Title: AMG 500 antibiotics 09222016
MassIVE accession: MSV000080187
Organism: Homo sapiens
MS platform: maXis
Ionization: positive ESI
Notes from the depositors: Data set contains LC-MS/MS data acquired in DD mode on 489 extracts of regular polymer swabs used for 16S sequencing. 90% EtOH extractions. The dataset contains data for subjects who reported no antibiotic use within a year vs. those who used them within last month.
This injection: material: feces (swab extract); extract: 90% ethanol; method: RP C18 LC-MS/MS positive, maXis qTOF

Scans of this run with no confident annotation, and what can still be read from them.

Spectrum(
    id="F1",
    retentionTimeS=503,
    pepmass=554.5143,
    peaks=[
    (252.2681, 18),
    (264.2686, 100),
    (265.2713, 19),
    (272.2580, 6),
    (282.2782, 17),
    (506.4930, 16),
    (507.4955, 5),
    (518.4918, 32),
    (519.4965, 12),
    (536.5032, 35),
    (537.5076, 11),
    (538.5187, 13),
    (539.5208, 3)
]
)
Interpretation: Tentatively the lipid Cer 34:1;O3 (C34H67NO4, [M+H]+).
Assigned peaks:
- 252.2681: C17H34N+
- 264.2686: C18H34N+
- 272.2580: C16H34NO2+
- 282.2782: C18H36NO+
- 506.4930: C33H64NO2+ loss of CH4O2
- 518.4918: C34H64NO2+ loss of 2 H2O
- 536.5032: C34H66NO3+ loss of H2O

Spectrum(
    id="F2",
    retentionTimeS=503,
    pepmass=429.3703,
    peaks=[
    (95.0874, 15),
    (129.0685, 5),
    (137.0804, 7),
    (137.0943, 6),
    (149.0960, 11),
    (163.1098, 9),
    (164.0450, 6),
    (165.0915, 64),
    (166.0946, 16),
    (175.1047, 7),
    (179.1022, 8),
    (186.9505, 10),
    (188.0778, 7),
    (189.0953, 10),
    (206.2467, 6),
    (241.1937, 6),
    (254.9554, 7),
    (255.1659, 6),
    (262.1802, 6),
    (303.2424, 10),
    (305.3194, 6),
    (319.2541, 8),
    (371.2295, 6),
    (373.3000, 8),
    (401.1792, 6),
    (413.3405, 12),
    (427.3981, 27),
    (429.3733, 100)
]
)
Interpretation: Ion formula probably C29H49O2+. A better scan would help confirm this.

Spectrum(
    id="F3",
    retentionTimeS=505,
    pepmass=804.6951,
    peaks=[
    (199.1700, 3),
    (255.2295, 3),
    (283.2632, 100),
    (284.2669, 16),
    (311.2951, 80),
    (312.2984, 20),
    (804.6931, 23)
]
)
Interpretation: [M+NH4]+ of C46H90O9; probably CCCCCCCCCCCCCCCCCC(=O)OCCOCCOCCOCCOCCOCCOC(=O)CCCCCCCCCCCCCCC or a near isomer.
Assigned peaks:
- 283.2632: C18H35O2+
- 311.2951: C20H39O2+
- 804.6931: precursor
Possible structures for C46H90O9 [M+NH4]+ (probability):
- CCCCCCCCCCCCCCCCCC(=O)OCCOCCOCCOCCOCCOCCOC(=O)CCCCCCCCCCCCCCC, p=0.73
- none of these, p=0.27

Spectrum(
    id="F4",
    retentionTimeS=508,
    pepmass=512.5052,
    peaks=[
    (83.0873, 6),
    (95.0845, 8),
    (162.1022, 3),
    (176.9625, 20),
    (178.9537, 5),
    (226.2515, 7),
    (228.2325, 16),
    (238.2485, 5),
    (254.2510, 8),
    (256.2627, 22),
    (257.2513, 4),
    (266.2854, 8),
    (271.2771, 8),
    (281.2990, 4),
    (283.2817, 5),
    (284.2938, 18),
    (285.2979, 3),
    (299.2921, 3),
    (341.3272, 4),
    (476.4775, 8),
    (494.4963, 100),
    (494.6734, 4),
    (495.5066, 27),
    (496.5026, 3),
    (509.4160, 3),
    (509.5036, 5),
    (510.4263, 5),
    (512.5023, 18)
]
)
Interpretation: The ion is C32H66NO3+.

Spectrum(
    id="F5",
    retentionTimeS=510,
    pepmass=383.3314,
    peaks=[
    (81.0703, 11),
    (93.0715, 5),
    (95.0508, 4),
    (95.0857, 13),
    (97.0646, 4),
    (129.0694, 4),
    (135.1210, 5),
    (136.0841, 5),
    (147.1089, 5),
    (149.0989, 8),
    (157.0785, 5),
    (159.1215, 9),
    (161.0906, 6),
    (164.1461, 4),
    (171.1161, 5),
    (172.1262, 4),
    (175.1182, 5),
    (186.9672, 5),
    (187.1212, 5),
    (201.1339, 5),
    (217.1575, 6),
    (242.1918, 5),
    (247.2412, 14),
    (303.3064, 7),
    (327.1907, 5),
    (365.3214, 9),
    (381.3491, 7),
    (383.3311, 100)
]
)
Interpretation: The ion is C27H43O+.

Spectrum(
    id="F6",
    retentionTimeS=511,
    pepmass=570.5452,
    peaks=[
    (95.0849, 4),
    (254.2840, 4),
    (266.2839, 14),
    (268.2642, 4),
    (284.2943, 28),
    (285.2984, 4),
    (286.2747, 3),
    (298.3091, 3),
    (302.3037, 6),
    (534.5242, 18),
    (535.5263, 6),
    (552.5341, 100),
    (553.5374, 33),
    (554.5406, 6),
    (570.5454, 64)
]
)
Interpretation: Tentatively the lipid Cer 35:0;O3 (C35H71NO4, [M+H]+).
Assigned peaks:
- 266.2839: C18H36N+
- 268.2642: C17H34NO+
- 284.2943: C18H38NO+
- 302.3037: C18H40NO2+
- 534.5242: C35H68NO2+ loss of 2 H2O
- 552.5341: C35H70NO3+ loss of H2O
- 570.5454: precursor

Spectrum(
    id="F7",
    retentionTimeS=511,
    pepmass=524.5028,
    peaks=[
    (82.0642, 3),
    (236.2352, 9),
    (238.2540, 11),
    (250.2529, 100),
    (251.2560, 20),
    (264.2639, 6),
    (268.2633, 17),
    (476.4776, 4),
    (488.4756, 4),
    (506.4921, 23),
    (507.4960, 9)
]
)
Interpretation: Ion C33H66NO3+, likely [M+H]+ of C33H65NO3; structure open. Likely class: Sphingolipids. A better scan would help confirm this.
Assigned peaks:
- 250.2529: C17H32N+
- 268.2633: C17H34NO+
- 506.4921: C33H64NO2+ loss of H2O

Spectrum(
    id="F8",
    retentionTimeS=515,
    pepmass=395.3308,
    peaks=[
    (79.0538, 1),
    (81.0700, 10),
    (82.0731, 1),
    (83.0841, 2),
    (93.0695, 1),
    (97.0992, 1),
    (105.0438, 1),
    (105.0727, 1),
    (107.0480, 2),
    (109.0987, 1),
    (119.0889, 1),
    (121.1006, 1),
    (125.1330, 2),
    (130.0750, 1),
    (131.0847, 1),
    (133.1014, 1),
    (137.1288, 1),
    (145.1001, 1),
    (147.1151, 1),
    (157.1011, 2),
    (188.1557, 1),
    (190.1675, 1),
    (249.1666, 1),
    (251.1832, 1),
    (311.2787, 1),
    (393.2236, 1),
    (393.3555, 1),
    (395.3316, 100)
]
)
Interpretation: Ion formula probably C28H43O+.
Assigned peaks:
- 79.0538: C6H7+
- 81.0700: C6H9+
- 93.0695: C7H9+
- 121.1006: C9H13+
- 125.1330: C9H17+
- 131.0847: C10H11+
- 133.1014: C10H13+
- 145.1001: C11H13+
- 157.1011: C12H13+
- 395.3316: precursor
Possible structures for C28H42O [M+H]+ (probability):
- CC(C)C(C)C=CC(C)C1CCC2C3=CC(=O)C4CC=CCC4(C)C3CCC21C, p=0.14
- CCCC(C)C=CC(C)C1CCC2C3=CC(=O)C45CC4CCC5(C)C3CCC21C, p=0.13
- CC(C)C(C)C=CC(C)C1CCC2C3=CC(=O)C45CC4CCC5(C)C3CCC21C, p=0.12
- C=C(CCC(C)C1CCC2C3C=CC4=CC=CCC4(CO)C3CCC12C)C(C)C, p=0.08
- CC(C)C(C)C=CC(C)C1CCC2C3C=CC4=CC(=O)CCC4(C)C3CCC12C, p=0.06
- none of these, p=0.47

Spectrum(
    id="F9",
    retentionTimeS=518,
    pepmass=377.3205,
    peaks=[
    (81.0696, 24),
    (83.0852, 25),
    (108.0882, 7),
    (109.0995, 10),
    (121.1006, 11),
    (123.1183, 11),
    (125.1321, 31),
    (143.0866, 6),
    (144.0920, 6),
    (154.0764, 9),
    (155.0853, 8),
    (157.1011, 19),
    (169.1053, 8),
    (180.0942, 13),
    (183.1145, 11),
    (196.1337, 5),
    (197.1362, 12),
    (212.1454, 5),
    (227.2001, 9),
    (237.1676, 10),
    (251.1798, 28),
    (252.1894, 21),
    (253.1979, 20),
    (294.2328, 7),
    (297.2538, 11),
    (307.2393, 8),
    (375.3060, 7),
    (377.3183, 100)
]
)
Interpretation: Ion formula probably C28H41+.

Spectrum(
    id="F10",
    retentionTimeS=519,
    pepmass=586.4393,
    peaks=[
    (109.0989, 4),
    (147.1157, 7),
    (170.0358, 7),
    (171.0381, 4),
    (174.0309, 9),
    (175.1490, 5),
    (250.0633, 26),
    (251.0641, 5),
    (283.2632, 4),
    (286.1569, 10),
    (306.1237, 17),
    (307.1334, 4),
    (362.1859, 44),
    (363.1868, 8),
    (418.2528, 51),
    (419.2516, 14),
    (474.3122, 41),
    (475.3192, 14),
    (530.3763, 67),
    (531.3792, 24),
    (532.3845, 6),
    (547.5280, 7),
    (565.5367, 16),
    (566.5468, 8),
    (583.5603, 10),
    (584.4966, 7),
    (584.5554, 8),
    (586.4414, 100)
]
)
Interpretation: Losses from the precursor: C4H8 to 530.3763.

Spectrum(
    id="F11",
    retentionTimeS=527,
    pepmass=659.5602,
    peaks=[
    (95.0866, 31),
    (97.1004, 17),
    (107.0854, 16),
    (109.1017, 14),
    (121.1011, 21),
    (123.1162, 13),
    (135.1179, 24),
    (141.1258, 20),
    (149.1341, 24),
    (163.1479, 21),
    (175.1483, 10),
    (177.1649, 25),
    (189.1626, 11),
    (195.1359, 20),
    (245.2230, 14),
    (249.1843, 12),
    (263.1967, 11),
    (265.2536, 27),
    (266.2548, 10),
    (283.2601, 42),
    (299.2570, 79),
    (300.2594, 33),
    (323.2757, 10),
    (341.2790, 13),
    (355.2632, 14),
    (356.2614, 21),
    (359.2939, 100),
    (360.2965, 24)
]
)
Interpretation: Low-mass fragments fit 163.1479 C12H19+, 123.1162 C9H15+, 121.1011 C9H13+, 109.1017 C8H13+, 107.0854 C8H11+, 97.1004 C7H13+.

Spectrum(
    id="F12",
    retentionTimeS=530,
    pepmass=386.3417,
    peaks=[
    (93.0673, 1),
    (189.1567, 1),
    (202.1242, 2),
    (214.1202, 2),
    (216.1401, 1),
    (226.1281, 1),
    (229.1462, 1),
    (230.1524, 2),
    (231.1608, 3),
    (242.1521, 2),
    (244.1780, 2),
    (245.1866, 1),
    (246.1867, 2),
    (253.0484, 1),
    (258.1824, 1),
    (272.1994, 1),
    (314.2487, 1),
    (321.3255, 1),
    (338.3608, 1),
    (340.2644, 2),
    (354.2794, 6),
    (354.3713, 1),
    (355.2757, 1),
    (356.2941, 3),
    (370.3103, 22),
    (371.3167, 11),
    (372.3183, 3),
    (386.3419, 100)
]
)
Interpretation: Ion formula probably C26H44NO+.
Assigned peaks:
- 231.1608: C15H21NO+•
- 272.1994: C18H26NO+
- 314.2487: C21H32NO+ loss of C5H12
- 356.2941: C24H38NO+ loss of C2H6
- 370.3103: C25H40NO+ loss of CH4
- 371.3167: C25H41NO+•
- 386.3419: precursor

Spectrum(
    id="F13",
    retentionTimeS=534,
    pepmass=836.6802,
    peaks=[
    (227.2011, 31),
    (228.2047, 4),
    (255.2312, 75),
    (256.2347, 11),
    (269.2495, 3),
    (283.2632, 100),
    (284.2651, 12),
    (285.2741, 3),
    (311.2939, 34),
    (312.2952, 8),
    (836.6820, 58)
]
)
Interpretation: [M+NH4]+ of C46H90O11; a weak lead is CCCCCCCCCCCCCCCCCC(=O)OCCOCCOCCOCCOCCOCCOCCOCCOC(=O)CCCCCCCCCCC or something close to it.
Assigned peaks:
- 227.2011: C14H27O2+
- 255.2312: C16H31O2+
- 283.2632: C18H35O2+
- 311.2939: C20H39O2+
- 836.6820: precursor
Possible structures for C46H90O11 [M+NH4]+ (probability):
- CCCCCCCCCCCCCCCCCC(=O)OCCOCCOCCOCCOCCOCCOCCOCCOC(=O)CCCCCCCCCCC, p=0.51
- none of these, p=0.49

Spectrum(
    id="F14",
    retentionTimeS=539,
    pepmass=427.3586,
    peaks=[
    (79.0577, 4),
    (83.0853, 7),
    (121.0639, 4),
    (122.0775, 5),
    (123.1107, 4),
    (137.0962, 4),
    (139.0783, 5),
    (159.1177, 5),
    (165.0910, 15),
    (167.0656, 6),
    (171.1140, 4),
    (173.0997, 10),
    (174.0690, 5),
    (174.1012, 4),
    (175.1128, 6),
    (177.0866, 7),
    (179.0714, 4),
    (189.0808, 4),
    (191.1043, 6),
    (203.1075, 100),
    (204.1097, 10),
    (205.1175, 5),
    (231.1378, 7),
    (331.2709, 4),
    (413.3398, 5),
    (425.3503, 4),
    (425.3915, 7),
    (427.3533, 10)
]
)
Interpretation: Ion formula probably C29H47O2+. A better scan would help confirm this.

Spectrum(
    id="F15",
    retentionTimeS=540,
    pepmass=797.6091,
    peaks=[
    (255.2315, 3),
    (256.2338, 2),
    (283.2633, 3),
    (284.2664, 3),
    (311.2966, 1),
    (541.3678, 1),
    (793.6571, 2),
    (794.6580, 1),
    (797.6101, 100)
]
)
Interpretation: Ion formula probably C44H86NaO10+. This ion alone may not settle the call.
